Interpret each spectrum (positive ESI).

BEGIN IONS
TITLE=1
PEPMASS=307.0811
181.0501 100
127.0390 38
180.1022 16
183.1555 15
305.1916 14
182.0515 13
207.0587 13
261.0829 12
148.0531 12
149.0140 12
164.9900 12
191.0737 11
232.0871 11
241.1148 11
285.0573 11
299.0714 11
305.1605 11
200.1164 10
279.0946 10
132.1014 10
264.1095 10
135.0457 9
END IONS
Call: Best ion formula, uncertain: C15H15O7+. A better scan would help confirm this. Much of the strong signal is not assigned to this ion. Retention 4.2 min.

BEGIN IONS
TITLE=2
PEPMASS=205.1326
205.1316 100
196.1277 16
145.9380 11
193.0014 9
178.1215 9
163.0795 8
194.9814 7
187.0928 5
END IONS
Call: Best ion formula, uncertain: C10H18N2NaO+. A better scan would help confirm this. Retention 4.5 min.

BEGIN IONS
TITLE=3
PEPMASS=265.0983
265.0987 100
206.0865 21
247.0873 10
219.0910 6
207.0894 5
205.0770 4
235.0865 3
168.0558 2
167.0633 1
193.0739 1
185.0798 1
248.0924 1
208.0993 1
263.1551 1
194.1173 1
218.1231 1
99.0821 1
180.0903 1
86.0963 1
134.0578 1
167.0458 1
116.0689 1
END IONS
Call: The ion is C16H13N2O2+. A better scan would help confirm this. Retention 4.3 min.

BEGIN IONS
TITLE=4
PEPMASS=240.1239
148.1133 100 C10H14N+
222.1113 38 C12H16NO3+
204.1004 32
194.1179 31 C11H16NO2+
176.1087 24 C11H14NO+
138.0569 17
222.0806 14
117.0654 14
175.0356 10
196.0312 10
84.0902 9
146.0955 9 C10H12N+
188.0333 9
197.1236 9
181.0420 8
185.0727 8
112.0259 8
136.0444 7
214.1435 7
120.0843 7
128.0643 7
149.0621 7
END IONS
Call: Ion C12H18NO4+, likely [M+H]+ of C12H17NO4; structure open. Retention 4.7 min.

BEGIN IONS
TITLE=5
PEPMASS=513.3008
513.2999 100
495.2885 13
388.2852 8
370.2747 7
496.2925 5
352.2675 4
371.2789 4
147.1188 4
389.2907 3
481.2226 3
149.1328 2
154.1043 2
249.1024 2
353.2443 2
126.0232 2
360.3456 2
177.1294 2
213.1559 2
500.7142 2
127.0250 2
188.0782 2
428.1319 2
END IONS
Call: Losses from the precursor: H2O to 495.2885. Small ions: 149.1328 C11H17+. No confident formula. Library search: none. Retention 4.5 min.

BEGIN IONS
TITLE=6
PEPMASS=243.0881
243.0894 100 precursor
172.0880 20 C10H10N3+
216.0771 19 C11H10N3O2+
198.0670 7 C11H8N3O+
74.9841 4
124.0070 3
150.0982 3
199.1095 3
224.0977 3
173.0865 3
217.0817 3
222.1022 3
106.0276 3
203.1353 3
233.0569 3
145.0796 2
156.1069 2
171.0753 2
220.0372 2
193.0554 2
199.0481 2
182.0473 1
END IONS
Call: Likely lumichrome, Cc1cc2nc3[nH]c(=O)[nH]c(=O)c3nc2cc1C (C12H10N4O2, [M+H]+). Likely class: Pteridines and derivatives. Retention 4.4 min.
Possible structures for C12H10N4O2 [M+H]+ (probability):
0.70 lumichrome, Cc1cc2nc3[nH]c(=O)[nH]c(=O)c3nc2cc1C
0.04 9,10-dimethylbenzo[g]pteridine-2,4-dione, Cc1cccc2nc3c(=O)[nH]c(=O)nc-3n(C)c12
0.26 something else

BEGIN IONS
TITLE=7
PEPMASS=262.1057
262.1066 100 precursor
244.0956 42 C12H15NNaO3+
200.1054 8 C11H15NNaO+
227.1313 5
148.8789 5
79.0515 5
82.0646 4 C5H8N+
245.0958 4
219.1206 4
168.9707 4
204.9922 4
205.0336 4
131.0062 3
191.0735 3
193.0436 3
123.1171 3 C9H15+
186.9850 3
107.0600 3
167.0241 3
223.0533 3
257.1147 3
193.0128 3
END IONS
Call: Best ion formula, uncertain: C12H17NNaO4+. Retention 4.8 min.

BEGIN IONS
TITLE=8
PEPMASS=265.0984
265.0976 100 precursor
206.0842 26
247.0877 14 C16H11N2O+
207.0901 8
205.0794 6
219.0921 5 C15H11N2+
167.0632 4
248.0933 2
246.1140 2
150.0920 2
171.8783 2
243.1898 2
115.0498 2 C4H7N2O2+
219.0186 2
185.0779 2
235.0826 2
120.9928 2
168.0737 2
86.0254 2
88.1063 1
221.1475 1
196.9686 1
END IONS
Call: Ion C16H13N2O2+, likely [M+H]+ of C16H12N2O2; structure open. A better scan would help confirm this. Retention 4.3 min.
Possible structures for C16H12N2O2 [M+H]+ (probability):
0.15 Perlolyrine, OCc1ccc(-c2nccc3c2[nH]c2ccccc23)o1
0.06 2-(1,3-benzodioxol-5-yl)quinolin-6-amine, Nc1ccc2nc(-c3ccc4c(c3)OCO4)ccc2c1
0.79 something else

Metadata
Sample origin: Mus musculus
MS platform: maXis
Preparation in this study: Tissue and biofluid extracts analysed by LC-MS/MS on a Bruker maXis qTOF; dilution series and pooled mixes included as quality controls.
Treatment: poly I:C, no Streptococcus
Material: liver
Data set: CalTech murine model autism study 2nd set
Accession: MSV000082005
